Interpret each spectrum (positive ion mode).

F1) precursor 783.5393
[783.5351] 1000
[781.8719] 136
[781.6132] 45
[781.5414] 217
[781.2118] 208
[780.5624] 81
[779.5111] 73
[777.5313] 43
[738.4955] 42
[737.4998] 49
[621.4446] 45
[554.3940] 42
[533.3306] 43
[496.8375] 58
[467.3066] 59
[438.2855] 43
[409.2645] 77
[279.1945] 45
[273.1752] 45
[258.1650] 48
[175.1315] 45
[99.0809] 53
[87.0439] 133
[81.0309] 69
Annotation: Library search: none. No formula scored well. By mass alone: 99.0809 C6H11O+, 87.0439 C4H7O2+. Retention time: 9.6 min.

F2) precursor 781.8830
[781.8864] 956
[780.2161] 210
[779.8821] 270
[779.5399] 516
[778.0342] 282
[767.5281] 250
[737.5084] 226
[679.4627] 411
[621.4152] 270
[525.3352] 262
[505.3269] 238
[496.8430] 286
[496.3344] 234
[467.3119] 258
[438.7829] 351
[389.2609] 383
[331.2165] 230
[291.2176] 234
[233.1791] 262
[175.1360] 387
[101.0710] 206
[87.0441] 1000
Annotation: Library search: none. No formula scored well. By mass alone: 101.0710 C4H9N2O+, 87.0441 C4H7O2+. Retention time: 9.6 min.

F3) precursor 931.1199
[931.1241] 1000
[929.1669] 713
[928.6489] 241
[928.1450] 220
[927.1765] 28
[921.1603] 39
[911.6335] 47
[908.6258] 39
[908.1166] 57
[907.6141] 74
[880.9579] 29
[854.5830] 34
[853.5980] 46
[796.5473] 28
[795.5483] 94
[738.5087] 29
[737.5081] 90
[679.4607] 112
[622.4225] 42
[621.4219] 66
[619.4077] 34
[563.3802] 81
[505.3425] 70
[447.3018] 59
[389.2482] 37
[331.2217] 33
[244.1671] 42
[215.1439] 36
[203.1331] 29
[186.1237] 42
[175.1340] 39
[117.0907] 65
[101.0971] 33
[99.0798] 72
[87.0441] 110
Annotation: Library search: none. No formula scored well. By mass alone: 117.0907 C6H13O2+, 87.0441 C4H7O2+. Retention time: 9.6 min.

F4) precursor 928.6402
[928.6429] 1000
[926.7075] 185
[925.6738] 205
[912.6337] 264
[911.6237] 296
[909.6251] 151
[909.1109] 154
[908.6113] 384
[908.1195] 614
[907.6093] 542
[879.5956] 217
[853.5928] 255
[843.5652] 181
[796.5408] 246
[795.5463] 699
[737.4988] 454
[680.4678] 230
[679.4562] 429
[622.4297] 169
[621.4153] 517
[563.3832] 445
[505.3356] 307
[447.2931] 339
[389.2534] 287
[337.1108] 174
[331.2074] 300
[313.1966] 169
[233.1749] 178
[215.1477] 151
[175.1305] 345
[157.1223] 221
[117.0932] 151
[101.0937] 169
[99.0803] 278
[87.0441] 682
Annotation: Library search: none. No formula scored well. By mass alone: 157.1223 C9H17O2+, 99.0803 C6H11O+, 87.0441 C4H7O2+. Retention time: 9.6 min.

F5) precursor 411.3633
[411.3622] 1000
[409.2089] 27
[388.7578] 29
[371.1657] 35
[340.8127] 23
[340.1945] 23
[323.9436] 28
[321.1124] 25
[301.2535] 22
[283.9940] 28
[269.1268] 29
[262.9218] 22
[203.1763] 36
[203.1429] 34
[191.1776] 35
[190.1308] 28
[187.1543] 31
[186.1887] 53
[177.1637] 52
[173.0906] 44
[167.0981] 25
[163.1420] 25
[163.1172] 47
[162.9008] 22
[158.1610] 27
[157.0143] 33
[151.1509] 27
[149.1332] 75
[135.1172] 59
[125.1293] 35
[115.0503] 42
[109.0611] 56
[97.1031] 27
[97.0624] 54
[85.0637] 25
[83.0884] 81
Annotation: Ion formula probably C29H47O+. A better scan would help confirm this. Retention time: 9.6 min.

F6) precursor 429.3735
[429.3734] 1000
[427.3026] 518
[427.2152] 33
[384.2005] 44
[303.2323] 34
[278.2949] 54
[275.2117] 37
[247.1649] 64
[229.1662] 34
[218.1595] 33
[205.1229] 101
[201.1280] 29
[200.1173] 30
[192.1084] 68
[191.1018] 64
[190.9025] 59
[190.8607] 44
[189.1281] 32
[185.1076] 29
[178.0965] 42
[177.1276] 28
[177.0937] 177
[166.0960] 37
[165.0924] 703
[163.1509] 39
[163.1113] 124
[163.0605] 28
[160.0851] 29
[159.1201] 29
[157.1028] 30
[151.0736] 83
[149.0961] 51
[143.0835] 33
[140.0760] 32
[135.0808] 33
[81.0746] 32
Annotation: Composition C29H49O2+; not identified further. A better scan would help confirm this. Retention time: 9.7 min.

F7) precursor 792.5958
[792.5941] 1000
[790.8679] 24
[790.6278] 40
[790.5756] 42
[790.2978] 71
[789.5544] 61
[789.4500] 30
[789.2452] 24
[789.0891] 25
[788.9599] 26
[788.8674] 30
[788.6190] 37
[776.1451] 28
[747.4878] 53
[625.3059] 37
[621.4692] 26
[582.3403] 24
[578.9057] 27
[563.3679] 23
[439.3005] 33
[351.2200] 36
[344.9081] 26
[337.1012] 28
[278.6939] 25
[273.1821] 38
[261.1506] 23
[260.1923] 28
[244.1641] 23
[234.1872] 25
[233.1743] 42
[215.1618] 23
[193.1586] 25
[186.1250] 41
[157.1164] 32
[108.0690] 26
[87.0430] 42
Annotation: Composition C44H83NNaO9+; not identified further. This ion alone may not settle the call. Retention time: 9.7 min.

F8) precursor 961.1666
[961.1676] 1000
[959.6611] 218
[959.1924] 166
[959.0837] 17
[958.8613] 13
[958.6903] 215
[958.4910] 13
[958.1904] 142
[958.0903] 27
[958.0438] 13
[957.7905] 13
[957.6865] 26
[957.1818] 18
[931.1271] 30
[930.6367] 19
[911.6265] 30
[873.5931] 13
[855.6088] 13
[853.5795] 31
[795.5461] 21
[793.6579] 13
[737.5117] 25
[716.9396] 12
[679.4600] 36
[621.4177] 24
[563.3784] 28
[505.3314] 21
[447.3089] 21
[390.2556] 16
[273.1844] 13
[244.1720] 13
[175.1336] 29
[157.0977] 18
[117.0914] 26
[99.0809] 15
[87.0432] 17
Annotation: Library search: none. No formula scored well. By mass alone: 117.0914 C6H13O2+, 99.0809 C6H11O+, 87.0432 C4H7O2+. Retention time: 9.7 min.

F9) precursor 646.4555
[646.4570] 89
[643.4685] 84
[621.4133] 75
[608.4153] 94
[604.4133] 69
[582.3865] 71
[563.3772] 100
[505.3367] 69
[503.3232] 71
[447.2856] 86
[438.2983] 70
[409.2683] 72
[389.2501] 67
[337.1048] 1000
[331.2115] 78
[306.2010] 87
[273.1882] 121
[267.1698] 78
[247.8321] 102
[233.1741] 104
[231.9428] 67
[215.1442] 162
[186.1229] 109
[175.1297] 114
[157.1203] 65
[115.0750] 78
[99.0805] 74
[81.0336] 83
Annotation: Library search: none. No formula scored well. By mass alone: 115.0750 C6H11O2+, 99.0805 C6H11O+, 81.0336 C5H5O+. Retention time: 9.7 min.

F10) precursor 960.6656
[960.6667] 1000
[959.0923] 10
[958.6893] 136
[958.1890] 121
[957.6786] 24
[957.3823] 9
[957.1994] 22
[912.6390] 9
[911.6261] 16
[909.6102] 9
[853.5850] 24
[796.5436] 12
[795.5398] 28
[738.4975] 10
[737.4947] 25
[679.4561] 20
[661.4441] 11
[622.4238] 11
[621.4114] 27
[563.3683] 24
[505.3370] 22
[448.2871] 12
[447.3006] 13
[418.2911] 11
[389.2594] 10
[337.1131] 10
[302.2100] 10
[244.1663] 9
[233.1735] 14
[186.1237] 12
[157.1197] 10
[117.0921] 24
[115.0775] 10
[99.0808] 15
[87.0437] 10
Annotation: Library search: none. No formula scored well. By mass alone: 99.0808 C6H11O+, 87.0437 C4H7O2+. Retention time: 9.7 min.

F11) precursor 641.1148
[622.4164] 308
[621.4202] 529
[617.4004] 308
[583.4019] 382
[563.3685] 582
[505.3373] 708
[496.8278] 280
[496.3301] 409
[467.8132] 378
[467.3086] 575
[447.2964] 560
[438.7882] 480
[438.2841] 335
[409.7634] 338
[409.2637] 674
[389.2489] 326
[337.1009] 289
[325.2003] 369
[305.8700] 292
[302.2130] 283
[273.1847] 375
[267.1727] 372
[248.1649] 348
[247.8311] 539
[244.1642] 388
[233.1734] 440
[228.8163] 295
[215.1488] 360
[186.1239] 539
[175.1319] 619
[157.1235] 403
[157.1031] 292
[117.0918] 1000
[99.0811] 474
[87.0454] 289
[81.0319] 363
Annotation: Ion formula probably C30H25O16+. A better scan would help confirm this. Some main peaks are unassigned, so the spectrum may be mixed. Retention time: 9.8 min.

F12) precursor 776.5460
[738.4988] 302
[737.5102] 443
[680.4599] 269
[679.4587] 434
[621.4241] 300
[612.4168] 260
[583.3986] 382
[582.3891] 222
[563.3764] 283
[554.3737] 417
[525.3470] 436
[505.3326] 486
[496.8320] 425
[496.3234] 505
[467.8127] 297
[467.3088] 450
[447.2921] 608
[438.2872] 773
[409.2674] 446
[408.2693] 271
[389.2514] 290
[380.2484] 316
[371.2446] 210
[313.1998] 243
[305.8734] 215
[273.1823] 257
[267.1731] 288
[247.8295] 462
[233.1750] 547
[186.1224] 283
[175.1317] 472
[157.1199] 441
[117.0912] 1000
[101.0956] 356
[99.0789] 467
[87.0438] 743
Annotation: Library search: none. No formula scored well. By mass alone: 117.0912 C6H13O2+, 87.0438 C4H7O2+. Retention time: 9.8 min.

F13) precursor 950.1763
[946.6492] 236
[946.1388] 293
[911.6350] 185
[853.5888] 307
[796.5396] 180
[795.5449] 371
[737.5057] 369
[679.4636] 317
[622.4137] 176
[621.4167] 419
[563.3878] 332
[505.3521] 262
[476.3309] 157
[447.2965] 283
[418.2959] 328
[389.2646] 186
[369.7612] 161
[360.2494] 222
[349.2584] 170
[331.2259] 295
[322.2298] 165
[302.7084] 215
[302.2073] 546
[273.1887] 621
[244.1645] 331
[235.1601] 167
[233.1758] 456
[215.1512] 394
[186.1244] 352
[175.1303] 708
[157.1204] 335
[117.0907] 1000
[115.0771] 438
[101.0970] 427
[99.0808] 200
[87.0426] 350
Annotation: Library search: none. No formula scored well. By mass alone: 117.0907 C6H13O2+, 99.0808 C6H11O+. Retention time: 9.8 min.

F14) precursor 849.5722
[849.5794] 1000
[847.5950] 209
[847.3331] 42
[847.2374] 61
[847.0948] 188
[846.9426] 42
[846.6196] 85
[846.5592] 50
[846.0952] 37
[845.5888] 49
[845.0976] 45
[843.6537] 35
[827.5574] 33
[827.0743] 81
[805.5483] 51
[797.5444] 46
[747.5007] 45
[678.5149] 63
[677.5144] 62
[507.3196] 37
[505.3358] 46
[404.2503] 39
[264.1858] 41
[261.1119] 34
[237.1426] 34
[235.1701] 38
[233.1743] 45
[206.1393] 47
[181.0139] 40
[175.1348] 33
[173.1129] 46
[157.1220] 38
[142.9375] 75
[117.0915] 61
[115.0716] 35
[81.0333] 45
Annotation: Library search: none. No formula scored well. By mass alone: 157.1220 C9H17O2+, 117.0915 C6H13O2+, 81.0333 C5H5O+. Retention time: 9.8 min.

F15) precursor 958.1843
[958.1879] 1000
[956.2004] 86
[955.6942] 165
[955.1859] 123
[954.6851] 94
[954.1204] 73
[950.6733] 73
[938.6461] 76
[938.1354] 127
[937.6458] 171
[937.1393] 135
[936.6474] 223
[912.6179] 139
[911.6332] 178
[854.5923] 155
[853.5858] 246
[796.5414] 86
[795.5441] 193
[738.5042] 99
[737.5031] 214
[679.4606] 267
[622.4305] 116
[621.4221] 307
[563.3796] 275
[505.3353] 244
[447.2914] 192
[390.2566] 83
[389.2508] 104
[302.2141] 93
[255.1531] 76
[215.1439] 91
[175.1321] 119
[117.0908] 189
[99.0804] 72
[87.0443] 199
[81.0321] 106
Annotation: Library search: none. No formula scored well. By mass alone: 117.0908 C6H13O2+, 99.0804 C6H11O+, 87.0443 C4H7O2+. Retention time: 9.8 min.

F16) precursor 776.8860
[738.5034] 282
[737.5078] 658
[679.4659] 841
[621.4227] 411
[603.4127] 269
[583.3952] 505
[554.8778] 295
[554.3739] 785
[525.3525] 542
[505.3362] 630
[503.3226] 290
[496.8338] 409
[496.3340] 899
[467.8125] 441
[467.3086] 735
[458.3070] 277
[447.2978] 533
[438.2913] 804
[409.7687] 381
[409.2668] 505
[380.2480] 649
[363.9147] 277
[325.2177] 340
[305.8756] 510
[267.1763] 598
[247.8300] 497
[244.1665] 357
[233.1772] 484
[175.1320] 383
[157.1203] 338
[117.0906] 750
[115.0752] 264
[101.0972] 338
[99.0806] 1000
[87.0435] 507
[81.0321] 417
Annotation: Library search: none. No formula scored well. By mass alone: 117.0906 C6H13O2+, 115.0752 C6H11O2+, 99.0806 C6H11O+, 87.0435 C4H7O2+. Retention time: 9.8 min.

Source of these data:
Sample origin: Homo sapiens
Acquired on: maXis
Preparation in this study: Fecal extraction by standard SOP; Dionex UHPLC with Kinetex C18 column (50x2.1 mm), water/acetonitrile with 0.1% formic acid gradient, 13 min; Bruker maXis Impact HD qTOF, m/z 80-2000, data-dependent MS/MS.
Sample metadata: material: feces
Project: Danone fermentation study
